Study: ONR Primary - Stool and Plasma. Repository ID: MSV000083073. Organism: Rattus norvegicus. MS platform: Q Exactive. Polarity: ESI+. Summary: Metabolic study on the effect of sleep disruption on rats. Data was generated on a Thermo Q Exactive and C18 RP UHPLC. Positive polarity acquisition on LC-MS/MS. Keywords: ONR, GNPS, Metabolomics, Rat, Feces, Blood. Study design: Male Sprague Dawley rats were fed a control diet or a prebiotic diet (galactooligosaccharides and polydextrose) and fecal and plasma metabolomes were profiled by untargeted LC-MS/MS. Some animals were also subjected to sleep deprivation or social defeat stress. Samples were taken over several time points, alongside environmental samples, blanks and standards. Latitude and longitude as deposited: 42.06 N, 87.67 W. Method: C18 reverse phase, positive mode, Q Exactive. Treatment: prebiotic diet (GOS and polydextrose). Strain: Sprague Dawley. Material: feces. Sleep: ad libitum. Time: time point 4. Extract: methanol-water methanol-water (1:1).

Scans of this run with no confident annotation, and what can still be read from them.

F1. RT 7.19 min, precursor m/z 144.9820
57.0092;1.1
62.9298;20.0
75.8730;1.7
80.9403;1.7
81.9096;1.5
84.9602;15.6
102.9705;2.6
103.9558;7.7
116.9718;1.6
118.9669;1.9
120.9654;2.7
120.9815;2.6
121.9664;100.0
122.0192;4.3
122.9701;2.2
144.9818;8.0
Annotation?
Likely iron adduct ion: FeC3H7NO2+.

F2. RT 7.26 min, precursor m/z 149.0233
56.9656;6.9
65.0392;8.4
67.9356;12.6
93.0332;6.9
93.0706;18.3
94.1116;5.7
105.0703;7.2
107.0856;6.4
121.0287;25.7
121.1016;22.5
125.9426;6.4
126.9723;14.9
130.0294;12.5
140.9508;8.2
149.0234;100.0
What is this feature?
Tentative composition C8H5O3+.

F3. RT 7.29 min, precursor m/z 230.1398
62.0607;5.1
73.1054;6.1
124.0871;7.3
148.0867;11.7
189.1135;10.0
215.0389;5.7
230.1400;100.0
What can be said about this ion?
The ion is C12H16N5+. A better scan would help confirm this.
Assigned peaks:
- 124.0871 C6H10N3+
- 148.0867 C8H10N3+
- 189.1135 C10H13N4+
- 230.1400 C12H16N5+ (precursor)

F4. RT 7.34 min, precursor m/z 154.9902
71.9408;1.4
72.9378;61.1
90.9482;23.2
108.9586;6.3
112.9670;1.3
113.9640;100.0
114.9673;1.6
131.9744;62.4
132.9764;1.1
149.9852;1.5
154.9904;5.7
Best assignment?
Likely inorganic or metal-containing ion.

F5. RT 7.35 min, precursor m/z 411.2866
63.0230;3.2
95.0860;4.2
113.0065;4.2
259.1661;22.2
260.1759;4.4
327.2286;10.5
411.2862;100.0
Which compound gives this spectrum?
Tentative composition C25H40NaO3+.

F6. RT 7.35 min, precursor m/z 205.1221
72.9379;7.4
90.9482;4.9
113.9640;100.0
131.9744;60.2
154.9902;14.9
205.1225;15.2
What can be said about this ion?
Likely inorganic or metal-containing ion.

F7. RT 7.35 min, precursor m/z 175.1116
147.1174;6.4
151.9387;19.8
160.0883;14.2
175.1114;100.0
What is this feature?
Ion C12H15O+, likely [M+H]+ of C12H14O; structure open.
Assigned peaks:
- 147.1174 C11H15+
- 160.0883 C11H12O+•
- 175.1114 C12H15O+ (precursor)
Ranked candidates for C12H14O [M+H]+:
- 0.27 7,8-dimethyl-2,7-dihydrocyclohepta[b]pyran, CC1=CC2=C(C=CCO2)C=CC1C
- 0.15 2-ethenyl-5,8-dimethylspiro[2.5]octa-4,7-dien-6-one, C=CC1CC12C=C(C)C(=O)C=C2C
- 0.10 1,4,6-trimethyl-1,3-dihydroinden-2-one, Cc1cc(C)c2c(c1)C(C)C(=O)C2
- 0.48 none of these

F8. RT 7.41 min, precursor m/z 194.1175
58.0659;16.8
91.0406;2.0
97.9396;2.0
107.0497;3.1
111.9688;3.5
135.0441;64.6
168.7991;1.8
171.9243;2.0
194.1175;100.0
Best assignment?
Tentatively (4-carboxyphenyl)methyl-trimethylazanium, C[N+](C)(C)Cc1ccc(C(=O)O)cc1 (C11H16NO2, [M]+).
Assigned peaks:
- 58.0659 C3H8N+
- 107.0497 C7H7O+
- 135.0441 C8H7O2+
- 194.1175 C11H16NO2+ (precursor)
Ranked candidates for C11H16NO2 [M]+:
- 0.58 (4-carboxyphenyl)methyl-trimethylazanium, C[N+](C)(C)Cc1ccc(C(=O)O)cc1
- 0.06 (3-carboxyphenyl)methyl-trimethylazanium, C[N+](C)(C)Cc1cccc(C(=O)O)c1
- 0.36 none of these
